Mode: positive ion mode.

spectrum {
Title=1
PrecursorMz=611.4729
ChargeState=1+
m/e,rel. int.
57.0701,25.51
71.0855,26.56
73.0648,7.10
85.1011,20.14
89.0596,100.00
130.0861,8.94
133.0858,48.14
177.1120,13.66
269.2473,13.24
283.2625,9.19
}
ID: [M+H]+ of C32H66O10; a weak lead is CCCCCCCCCCCCCCOCCOCCOCCOCCOCCOCCOCCOCCOCCO or something close to it. Likely class: Organooxygen compounds. tR 479 s.
Peak assignments: 57.0701 C4H9+; 71.0855 C5H11+; 73.0648 C4H9O+; 85.1011 C6H13+; 89.0596 C4H9O2+; 133.0858 C6H13O3+; 177.1120 C8H17O4+; 269.2473 C17H33O2+; 283.2625 C18H35O2+
Ranked candidates for C32H66O10 [M+H]+: CCCCCCCCCCCCCCOCCOCCOCCOCCOCCOCCOCCOCCOCCO (0.54); not listed (0.46)

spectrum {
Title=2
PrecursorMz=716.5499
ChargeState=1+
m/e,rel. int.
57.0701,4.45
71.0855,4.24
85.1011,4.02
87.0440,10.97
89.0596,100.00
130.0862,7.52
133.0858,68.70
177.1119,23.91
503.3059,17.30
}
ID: Ion C36H78NO12+, likely [M+NH4]+ of C36H74O12; structure open. Likely class: Organooxygen compounds. tR 470 s.
Peak assignments: 57.0701 C4H9+; 71.0855 C5H11+; 85.1011 C6H13+; 87.0440 C4H7O2+; 89.0596 C4H9O2+; 133.0858 C6H13O3+; 177.1119 C8H17O4+; 503.3059 C22H47O12+
Ranked candidates for C36H74O12 [M+NH4]+: CCCCCCCCCCCCCCOCCOCCOCCOCCOCCOCCOCCOCCOCCOCCOCCO (0.46); not listed (0.54)

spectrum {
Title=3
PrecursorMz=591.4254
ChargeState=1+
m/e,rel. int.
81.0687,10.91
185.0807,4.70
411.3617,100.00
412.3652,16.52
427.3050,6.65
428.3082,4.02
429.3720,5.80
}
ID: Ion C35H59O7+, likely [M+H]+ of C35H58O7; structure open. A better scan would help confirm this. tR 476 s.
Peak assignments: 185.0807 C9H13O4+; 411.3617 C29H47O+; 427.3050 C24H43O6+; 429.3720 C29H49O2+
Ranked candidates for C35H58O7 [M+H]+: CCC(CCC(C)C1CCC2C3C(=O)C=C4CC(OC5OC(CO)C(O)C(O)C5O)CCC4(C)C3CCC12C)C(C)C (0.35); not listed (0.65)

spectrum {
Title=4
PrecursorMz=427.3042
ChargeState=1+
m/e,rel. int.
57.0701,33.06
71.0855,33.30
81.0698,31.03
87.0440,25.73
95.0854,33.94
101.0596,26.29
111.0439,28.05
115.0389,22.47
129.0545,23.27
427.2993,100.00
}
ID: Candidate ion formulas, none certain: C24H43O6+ (100% of fragment height). If right, neutral C24H42O6, [M+H]+. Assuming C24H43O6+: fragment formulas: 129.0545 C6H9O3+, 115.0389 C5H7O3+, 111.0439 C6H7O2+, 101.0596 C5H9O2+, 95.0854 C7H11+, 87.0440 C4H7O2+, 81.0698 C6H9+, 71.0855 C5H11+, 57.0701 C4H9+. tR 478 s.

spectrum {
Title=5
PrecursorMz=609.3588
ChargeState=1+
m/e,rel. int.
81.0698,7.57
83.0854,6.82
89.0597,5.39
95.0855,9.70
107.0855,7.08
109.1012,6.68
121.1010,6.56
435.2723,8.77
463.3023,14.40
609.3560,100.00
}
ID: Precursor loses C6H10O4 to 463.3023. Low-mass fragments fit 121.1010 C9H13+, 109.1012 C8H13+, 107.0855 C8H11+, 95.0855 C7H11+, 89.0597 C4H9O2+, 83.0854 C6H11+, 81.0698 C6H9+. tR 477 s.

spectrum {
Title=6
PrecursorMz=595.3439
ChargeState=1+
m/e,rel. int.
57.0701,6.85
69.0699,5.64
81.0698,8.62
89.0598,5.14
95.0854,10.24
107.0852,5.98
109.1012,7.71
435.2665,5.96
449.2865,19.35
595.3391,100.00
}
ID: Precursor loses C6H10O4 to 449.2865. Low-mass fragments fit 109.1012 C8H13+, 107.0852 C8H11+, 95.0854 C7H11+, 89.0598 C4H9O2+, 81.0698 C6H9+, 69.0699 C5H9+, 57.0701 C4H9+. tR 472 s.

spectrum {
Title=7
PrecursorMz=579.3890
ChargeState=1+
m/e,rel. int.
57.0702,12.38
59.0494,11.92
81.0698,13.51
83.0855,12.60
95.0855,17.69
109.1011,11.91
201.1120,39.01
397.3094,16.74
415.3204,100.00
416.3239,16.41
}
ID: Ion C33H55O8+, likely [M+H]+ of C33H54O8; structure open. tR 478 s.
Peak assignments: 57.0702 C4H9+; 59.0494 C3H7O+; 81.0698 C6H9+; 83.0855 C6H11+; 95.0855 C7H11+; 109.1011 C8H13+; 201.1120 C10H17O4+; 397.3094 C27H41O2+; 415.3204 C27H43O3+

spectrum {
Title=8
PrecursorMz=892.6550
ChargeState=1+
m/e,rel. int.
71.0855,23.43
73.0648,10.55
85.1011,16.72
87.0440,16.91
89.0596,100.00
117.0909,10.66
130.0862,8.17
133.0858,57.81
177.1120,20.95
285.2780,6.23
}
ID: [M+NH4]+ of C44H90O16; a weak lead is CCCCCCCCCCCCCCOCCOCCOCCOCCOCCOCCOCCOCCOCCOCCOCCOCCOCCOCCOCCO or something close to it. tR 471 s.
Peak assignments: 71.0855 C5H11+; 73.0648 C4H9O+; 85.1011 C6H13+; 87.0440 C4H7O2+; 89.0596 C4H9O2+; 117.0909 C6H13O2+; 133.0858 C6H13O3+; 177.1120 C8H17O4+; 285.2780 C18H37O2+
Ranked candidates for C44H90O16 [M+NH4]+: CCCCCCCCCCCCCCOCCOCCOCCOCCOCCOCCOCCOCCOCCOCCOCCOCCOCCOCCOCCO (0.33); not listed (0.67)

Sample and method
Source given for the study: built environment
Mass spectrometer: Q Exactive
Preparation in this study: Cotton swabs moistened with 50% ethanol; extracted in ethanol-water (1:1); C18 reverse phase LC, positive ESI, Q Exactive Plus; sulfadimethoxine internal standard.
Sample metadata: material: both metal part and wood surrounding (darkish area) surface swab; setting: research building; method: C18 positive ESI Q Exactive Plus; surface location: WomensRestroom_DoorHandle; extract: 50% ethanol
Study: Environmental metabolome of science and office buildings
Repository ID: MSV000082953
